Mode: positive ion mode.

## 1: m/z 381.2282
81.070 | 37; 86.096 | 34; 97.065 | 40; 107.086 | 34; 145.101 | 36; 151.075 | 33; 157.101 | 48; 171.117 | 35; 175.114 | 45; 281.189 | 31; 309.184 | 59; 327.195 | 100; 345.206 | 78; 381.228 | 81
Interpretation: Mass differences fit 2 H2O to 345.206. Low-mass fragments fit 171.117 C13H15+, 157.101 C12H13+, 145.101 C11H13+, 107.086 C8H11+, 86.096 C5H12N+, 81.070 C6H9+. Possible markers: 86.096 (leucine or isoleucine immonium). Formula candidates: C22H29N4O2+ 0.31. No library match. It comes off at 2.8 min.

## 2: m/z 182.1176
69.070 | 28 "C5H9+"; 72.045 | 7 "C3H6NO+"; 84.044 | 10 "C4H6NO+"; 96.081 | 7 "C6H10N+"; 98.060 | 9 "C5H8NO+"; 114.055 | 100 "C5H8NO2+"; 115.058 | 7; 126.055 | 61 "C6H8NO2+"; 136.076 | 13 "C8H10NO+"; 137.060 | 6 "C8H9O2+"; 140.071 | 19 "C7H10NO2+"; 140.107 | 7 "C8H14NO+"; 164.070 | 13; 182.118 | 57 "C10H16NO2+ precursor"
Interpretation: Ion C10H16NO2+, likely [M+H]+ of C10H15NO2; structure open. It comes off at 2.8 min.

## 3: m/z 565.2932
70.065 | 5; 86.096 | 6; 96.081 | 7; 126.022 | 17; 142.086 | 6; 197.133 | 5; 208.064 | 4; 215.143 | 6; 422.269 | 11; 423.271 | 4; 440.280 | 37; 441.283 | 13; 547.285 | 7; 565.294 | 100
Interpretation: Mass differences fit H2O to 547.285. Low-mass fragments fit 96.081 C6H10N+, 86.096 C5H12N+, 70.065 C4H8N+. Possible markers: 86.096 (leucine or isoleucine immonium). Formula candidates: C29H45N2O7S+ 0.21. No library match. It comes off at 2.8 min.

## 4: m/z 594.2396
126.022 | 84 "C2H8NO3S+"; 208.064 | 47 "C7H14NO4S+"; 209.132 | 12 "C16H17+"; 227.143 | 21 "C16H19O+"; 235.148 | 15 "C18H19+"; 253.158 | 16 "C18H21O+"; 317.226 | 25 "C24H29+"; 335.236 | 100 "C24H31O+"; 336.240 | 28; 353.247 | 18 "C24H33O2+"; 460.252 | 49 "C22H38NO9+"; 461.255 | 16; 478.262 | 74 "C22H40NO10+"; 479.265 | 26
Interpretation: Ion C26H44NO10S2+, likely [M+H]+ of C26H43NO10S2; structure open. Likely class: Steroids and steroid derivatives. It comes off at 2.8 min.
Candidates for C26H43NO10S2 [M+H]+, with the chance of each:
  CC(CCC(=O)NCCS(=O)(=O)O)C1CCC2C3C(=O)CC4CC(OS(=O)(=O)O)CCC4(C)C3CC(O)C12C (in silico) (0.04)
  CC(CCC(=O)NCCS(=O)(=O)O)C1CCC2C3C(OS(=O)(=O)O)CC4CC(=O)CCC4(C)C3CC(O)C12C (in silico) (0.03)
  CC(CCC(=O)NCCS(=O)(=O)O)C1CCC2C3C(O)CC4CC(=O)CCC4(C)C3CC(OS(=O)(=O)O)C12C (in silico) (0.03)
  something else (0.90)

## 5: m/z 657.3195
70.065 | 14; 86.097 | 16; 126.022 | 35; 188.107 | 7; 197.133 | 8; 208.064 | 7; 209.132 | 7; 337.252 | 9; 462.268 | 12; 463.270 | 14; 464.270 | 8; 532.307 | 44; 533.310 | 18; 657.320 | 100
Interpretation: Low-mass fragments fit 86.097 C5H12N+, 70.065 C4H8N+. Possible markers: 86.097 (leucine or isoleucine immonium), 70.065 (proline immonium). Formula candidates: C31H49N2O13+ 0.10. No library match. It comes off at 2.9 min.

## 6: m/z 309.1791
55.055 | 15 "C4H7+"; 81.070 | 9 "C6H9+"; 83.086 | 35 "C6H11+"; 93.070 | 5 "C7H9+"; 95.086 | 8 "C7H11+"; 107.086 | 6 "C8H11+"; 126.091 | 100 "C7H12NO+"; 127.095 | 8; 133.101 | 5 "C10H13+"; 166.086 | 33 "C9H12NO2+"; 184.097 | 6 "C9H14NO3+"; 265.158 | 12; 291.169 | 46 "C16H23N2O3+"; 292.173 | 9
Interpretation: Tentative composition C16H25N2O4+. This spectrum alone may not be enough to confirm it. It comes off at 2.8 min.

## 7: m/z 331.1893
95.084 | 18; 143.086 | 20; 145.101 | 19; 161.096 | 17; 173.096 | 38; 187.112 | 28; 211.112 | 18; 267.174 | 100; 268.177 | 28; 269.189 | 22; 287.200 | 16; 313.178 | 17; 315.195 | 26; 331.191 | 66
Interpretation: Mass differences fit H2O to 313.178, CO2 to 287.200, CH2O2 + H2O to 267.174. Low-mass fragments fit 145.101 C11H13+, 143.086 C11H11+. Formula: undetermined. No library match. It comes off at 2.8 min.

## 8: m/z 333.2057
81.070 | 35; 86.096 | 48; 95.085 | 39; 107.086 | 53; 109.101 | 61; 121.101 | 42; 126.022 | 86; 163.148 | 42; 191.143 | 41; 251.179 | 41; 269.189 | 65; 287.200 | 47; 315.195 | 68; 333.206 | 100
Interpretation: Mass differences fit H2O to 315.195, CH2O2 to 287.200, CH2O2 + H2O to 269.189. Low-mass fragments fit 163.148 C12H19+, 121.101 C9H13+, 109.101 C8H13+, 107.086 C8H11+, 95.085 C7H11+, 86.096 C5H12N+, 81.070 C6H9+. Possible markers: 86.096 (leucine or isoleucine immonium). Formula: undetermined. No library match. It comes off at 3.0 min.

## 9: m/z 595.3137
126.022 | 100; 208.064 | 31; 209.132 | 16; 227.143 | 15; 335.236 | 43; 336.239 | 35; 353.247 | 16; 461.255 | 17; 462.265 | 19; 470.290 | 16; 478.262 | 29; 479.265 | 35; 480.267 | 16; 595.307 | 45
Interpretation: Formula: undetermined. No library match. It comes off at 2.8 min.

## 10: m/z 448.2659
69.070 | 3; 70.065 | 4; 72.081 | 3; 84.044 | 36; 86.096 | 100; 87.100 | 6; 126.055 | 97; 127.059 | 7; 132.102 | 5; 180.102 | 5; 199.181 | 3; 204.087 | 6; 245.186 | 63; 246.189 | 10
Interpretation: Mass differences fit C8H13NO5 to 245.186. Low-mass fragments fit 86.096 C5H12N+, 84.044 C4H6NO+. Possible markers: 86.096 (leucine or isoleucine immonium), 84.044 (glutamate or glutamine fragment). Formula candidates: C20H38N3O8+ 0.11. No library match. It comes off at 2.9 min.

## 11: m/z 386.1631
81.070 | 2; 86.096 | 3; 109.065 | 2; 126.022 | 10 "C2H8NO3S+"; 137.096 | 2; 165.091 | 100 "C10H13O2+"; 166.094 | 13; 180.102 | 2; 234.079 | 14 "C9H16NO4S+"; 243.137 | 3; 261.148 | 10 "C16H21O3+"; 262.151 | 2; 386.163 | 4 "C18H28NO6S+ precursor"
Interpretation: Tentatively alpha-CEHC taurine, Cc1c(C)c2c(c(C)c1O)CCC(C)(CCC(=O)NCCS(=O)(=O)O)O2 (C18H27NO6S, [M+H]+). Likely class: Benzopyrans. It comes off at 2.9 min.
Candidates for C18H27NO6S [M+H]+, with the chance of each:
  alpha-CEHC taurine, Cc1c(C)c2c(c(C)c1O)CCC(C)(CCC(=O)NCCS(=O)(=O)O)O2 (0.68)
  something else (0.32)

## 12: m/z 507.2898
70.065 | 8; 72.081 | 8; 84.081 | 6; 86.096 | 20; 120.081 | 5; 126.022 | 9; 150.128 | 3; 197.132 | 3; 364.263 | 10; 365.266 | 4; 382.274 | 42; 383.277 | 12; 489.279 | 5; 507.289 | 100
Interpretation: Mass differences fit H2O to 489.279. Low-mass fragments fit 150.128 C10H16N+, 120.081 C8H10N+, 86.096 C5H12N+, 84.081 C5H10N+, 72.081 C4H10N+, 70.065 C4H8N+. Possible markers: 86.096 (leucine or isoleucine immonium), 70.065 (proline immonium). Formula candidates: C27H43N2O5S+ 0.25. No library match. It comes off at 2.9 min.

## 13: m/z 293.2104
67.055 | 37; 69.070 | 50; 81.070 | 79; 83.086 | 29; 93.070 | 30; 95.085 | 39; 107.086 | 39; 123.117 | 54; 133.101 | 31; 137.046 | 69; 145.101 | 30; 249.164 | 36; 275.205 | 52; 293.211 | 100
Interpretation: Low-mass fragments fit 145.101 C11H13+, 133.101 C10H13+, 123.117 C9H15+, 107.086 C8H11+, 95.085 C7H11+, 93.070 C7H9+, 83.086 C6H11+, 81.070 C6H9+, 69.070 C5H9+, 67.055 C5H7+. Formula: undetermined. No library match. It comes off at 2.9 min.

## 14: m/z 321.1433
70.065 | 5 "C4H8N+"; 86.096 | 10 "C5H12N+"; 95.085 | 4 "C7H11+"; 124.076 | 4 "C7H10NO+"; 126.022 | 6; 164.071 | 5 "C9H10NO2+"; 243.112 | 22 "C14H15N2O2+"; 257.128 | 17 "C15H17N2O2+"; 258.111 | 26 "C15H16NO3+"; 259.119 | 5; 285.123 | 100 "C16H17N2O3+"; 286.127 | 23; 303.133 | 20 "C16H19N2O4+"; 304.122 | 5
Interpretation: Ion C16H21N2O5+, likely [M+H]+ of C16H20N2O5; structure open. It comes off at 2.8 min.

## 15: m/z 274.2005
57.070 | 12 "C4H9+"; 71.086 | 14 "C5H11+"; 102.055 | 31 "C4H8NO2+"; 107.049 | 9 "C7H7O+"; 116.071 | 56 "C5H10NO2+"; 121.101 | 10 "C9H13+"; 153.127 | 13 "C10H17O+"; 162.076 | 11 "C6H12NO4+"; 213.091 | 11; 214.180 | 81 "C12H24NO2+"; 215.183 | 13; 217.143 | 13 "C11H21O4+"; 229.159 | 10; 274.201 | 100 "C14H28NO4+ precursor"
Interpretation: Ion C14H28NO4+, likely [M+H]+ of C14H27NO4; structure open. It comes off at 2.9 min.

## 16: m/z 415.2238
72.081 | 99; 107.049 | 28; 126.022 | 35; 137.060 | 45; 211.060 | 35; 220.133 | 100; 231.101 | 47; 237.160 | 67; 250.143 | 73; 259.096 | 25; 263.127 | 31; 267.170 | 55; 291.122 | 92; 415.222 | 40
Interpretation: Likely calcium adduct ion: CaC17H35N4O5+. It comes off at 2.9 min.

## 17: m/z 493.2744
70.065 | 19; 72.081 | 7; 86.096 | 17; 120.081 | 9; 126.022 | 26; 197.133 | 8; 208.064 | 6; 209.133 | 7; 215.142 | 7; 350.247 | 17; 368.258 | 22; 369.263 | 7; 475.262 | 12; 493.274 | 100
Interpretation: Mass differences fit H2O to 475.262. Low-mass fragments fit 120.081 C8H10N+, 86.096 C5H12N+, 72.081 C4H10N+, 70.065 C4H8N+. Possible markers: 120.081 (phenylalanine immonium), 86.096 (leucine or isoleucine immonium), 70.065 (proline immonium). Formula candidates: C26H41N2O5S+ 0.32. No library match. It comes off at 2.9 min.

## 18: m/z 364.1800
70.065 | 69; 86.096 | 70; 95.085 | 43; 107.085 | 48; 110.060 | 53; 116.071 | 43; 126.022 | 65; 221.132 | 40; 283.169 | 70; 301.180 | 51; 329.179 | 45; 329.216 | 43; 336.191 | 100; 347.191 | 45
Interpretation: Low-mass fragments fit 116.071 C5H10NO2+, 107.085 C8H11+, 95.085 C7H11+, 86.096 C5H12N+, 70.065 C4H8N+. Possible markers: 86.096 (leucine or isoleucine immonium), 70.065 (proline immonium). Formula: undetermined. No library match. It comes off at 3.0 min.

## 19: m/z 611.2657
126.022 | 64 "C2H8NO3S+"; 208.064 | 37 "C7H14NO4S+"; 227.143 | 21 "C16H19O+"; 253.158 | 16; 317.225 | 24; 335.236 | 100; 336.240 | 28; 353.247 | 19; 460.251 | 57 "C22H38NO9+"; 461.255 | 20; 478.262 | 100 "C22H40NO10+"; 479.265 | 33; 496.272 | 18; 514.283 | 37 "C26H44NO7S+"
Interpretation: Ion C26H47N2O10S2+, likely [M+NH4]+ of C26H43NO10S2; structure open. Likely class: Steroids and steroid derivatives. It comes off at 2.8 min.

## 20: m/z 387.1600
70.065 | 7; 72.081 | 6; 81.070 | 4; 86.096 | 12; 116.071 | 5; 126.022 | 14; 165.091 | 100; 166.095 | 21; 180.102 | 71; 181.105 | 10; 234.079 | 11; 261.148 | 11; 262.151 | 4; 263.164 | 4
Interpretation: Low-mass fragments fit 86.096 C5H12N+, 72.081 C4H10N+, 70.065 C4H8N+. Formula: undetermined. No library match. It comes off at 2.8 min.

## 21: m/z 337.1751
124.076 | 15 "C7H10NO+"; 136.076 | 8 "C8H10NO+"; 164.070 | 100 "C9H10NO2+"; 165.074 | 11; 182.081 | 96 "C9H12NO3+"; 183.085 | 11
Interpretation: Tentative composition C17H25N2O5+. This ion alone may not settle the call. It comes off at 2.9 min.

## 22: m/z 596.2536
126.022 | 100 "C2H8NO3S+"; 159.117 | 14 "C12H15+"; 199.148 | 18 "C15H19+"; 208.064 | 30 "C7H14NO4S+"; 209.132 | 30 "C16H17+"; 213.164 | 15 "C16H21+"; 227.143 | 30 "C16H19O+"; 227.178 | 12 "C17H23+"; 319.241 | 33 "C24H31+"; 337.252 | 65 "C24H33O+"; 338.255 | 18; 462.267 | 85 "C22H40NO9+"; 463.270 | 28; 480.276 | 11
Interpretation: Tentatively 3-Sulfocholyltaurine, CC(CCC(=O)NCCS(=O)(=O)O)C1CCC2C3C(O)CC4CC(OS(=O)(=O)O)CCC4(C)C3CC(O)C12C or a related isomer (C26H45NO10S2, [M+H]+). Likely class: Steroids and steroid derivatives. It comes off at 2.9 min.
Candidates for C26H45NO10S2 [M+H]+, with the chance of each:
  3-Sulfocholyltaurine, CC(CCC(=O)NCCS(=O)(=O)O)C1CCC2C3C(O)CC4CC(OS(=O)(=O)O)CCC4(C)C3CC(O)C12C (0.40)
  CC(CCC(=O)NCCS(=O)(=O)O)C1CCC2C3C(OS(=O)(=O)O)CC4CC(O)CCC4(C)C3CC(O)C12C (0.13)
  CC(CCC(=O)NCCS(=O)(=O)O)C1CCC2C3C(OS(=O)(=O)O)C(O)C4CC(O)CCC4(C)C3CCC12C (0.06)
  something else (0.41)

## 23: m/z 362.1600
81.070 | 27 "C6H9+"; 95.085 | 27 "C7H11+"; 99.080 | 21 "C6H11O+"; 107.086 | 22 "C8H11+"; 109.101 | 21 "C8H13+"; 123.080 | 39 "C8H11O+"; 126.022 | 90 "C2H8NO3S+"; 173.133 | 23 "C13H17+"; 191.143 | 43 "C13H19O+"; 219.138 | 100 "C14H19O2+"; 221.153 | 24 "C14H21O2+"; 237.148 | 40 "C14H21O3+"; 344.153 | 23 "C16H26NO5S+"; 346.169 | 30
Interpretation: Tentative composition C16H28NO6S+. It comes off at 2.8 min.

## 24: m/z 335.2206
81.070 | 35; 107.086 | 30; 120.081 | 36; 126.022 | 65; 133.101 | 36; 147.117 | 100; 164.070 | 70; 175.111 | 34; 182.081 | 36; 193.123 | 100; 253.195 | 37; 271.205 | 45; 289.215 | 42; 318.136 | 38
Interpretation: Mass differences fit CH2O2 to 289.215, CH2O2 + H2O to 271.205. Low-mass fragments fit 147.117 C11H15+, 133.101 C10H13+, 120.081 C8H10N+, 107.086 C8H11+, 81.070 C6H9+. Possible markers: 120.081 (phenylalanine immonium). Formula: undetermined. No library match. It comes off at 2.8 min.

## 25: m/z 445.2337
70.065 | 3; 72.081 | 60 "C4H10N+"; 73.084 | 3; 86.096 | 5 "C5H12N+"; 89.107 | 2; 137.060 | 48 "C8H9O2+"; 138.063 | 4; 179.070 | 15 "C10H11O3+"; 249.159 | 5 "C14H21N2O2+"; 250.143 | 100 "C14H20NO3+"; 251.147 | 18; 267.170 | 78 "C14H23N2O3+"; 268.173 | 13; 445.234 | 24 "C24H33N2O6+ precursor"
Interpretation: Tentatively JBIR-94, COc1cc(CCC(=O)NCCCCNC(=O)CCc2ccc(O)c(OC)c2)ccc1O (C24H32N2O6, [M+H]+). Likely class: Phenols. It comes off at 2.9 min.
Candidates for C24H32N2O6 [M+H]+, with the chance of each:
  JBIR-94, COc1cc(CCC(=O)NCCCCNC(=O)CCc2ccc(O)c(OC)c2)ccc1O (0.70)
  something else (0.30)

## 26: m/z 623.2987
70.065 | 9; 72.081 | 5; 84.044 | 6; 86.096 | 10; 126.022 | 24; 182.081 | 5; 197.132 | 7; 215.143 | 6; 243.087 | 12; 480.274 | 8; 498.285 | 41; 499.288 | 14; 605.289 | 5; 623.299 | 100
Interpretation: Mass differences fit H2O to 605.289. Low-mass fragments fit 86.096 C5H12N+, 84.044 C4H6NO+, 72.081 C4H10N+, 70.065 C4H8N+. Possible markers: 86.096 (leucine or isoleucine immonium), 70.065 (proline immonium). Formula candidates: C31H47N2O9S+ 0.20. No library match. It comes off at 2.8 min.

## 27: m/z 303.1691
124.076 | 23 "C7H10NO+"; 126.022 | 6; 138.091 | 4; 180.102 | 100 "C10H14NO2+"; 181.105 | 12; 229.133 | 3; 243.149 | 3; 257.128 | 17 "C15H17N2O2+"; 258.133 | 3; 285.122 | 3; 303.169 | 5 "C17H23N2O3+ precursor"
Interpretation: Tentative composition C17H23N2O3+. It comes off at 2.8 min.

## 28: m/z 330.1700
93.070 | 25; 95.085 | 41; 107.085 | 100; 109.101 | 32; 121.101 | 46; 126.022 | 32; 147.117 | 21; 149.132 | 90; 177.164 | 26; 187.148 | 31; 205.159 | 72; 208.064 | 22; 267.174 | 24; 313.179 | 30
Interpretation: Formula candidates: C19H24NO4+ 0.65. Under C19H24NO4+: peaks explained: 205.159 C14H21O+, 187.148 C14H19+, 177.164 C13H21+, 149.132 C11H17+, 147.117 C11H15+, 121.101 C9H13+, 109.101 C8H13+, 107.085 C8H11+, 95.085 C7H11+, 93.070 C7H9+. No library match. It comes off at 2.9 min.

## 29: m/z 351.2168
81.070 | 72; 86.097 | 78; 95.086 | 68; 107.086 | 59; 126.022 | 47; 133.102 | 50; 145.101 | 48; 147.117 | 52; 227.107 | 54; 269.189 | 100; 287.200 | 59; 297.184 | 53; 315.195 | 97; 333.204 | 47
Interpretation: Mass differences fit 2 H2O to 315.195, 3 H2O to 297.184, CH2O2 + H2O to 287.200. Low-mass fragments fit 147.117 C11H15+, 145.101 C11H13+, 133.102 C10H13+, 107.086 C8H11+, 95.086 C7H11+, 86.097 C5H12N+, 81.070 C6H9+. Possible markers: 86.097 (leucine or isoleucine immonium). Formula: undetermined. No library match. It comes off at 2.9 min.

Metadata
Sample origin: Mus musculus
Instrument: Q Exactive
Treatment: air (control)
Material: feces
Method: RPLC positive mode Q Exactive
Time: age 15 weeks
Health: healthy
Genotype: Ldlr knockout
Medium: high-fat diet
Dataset: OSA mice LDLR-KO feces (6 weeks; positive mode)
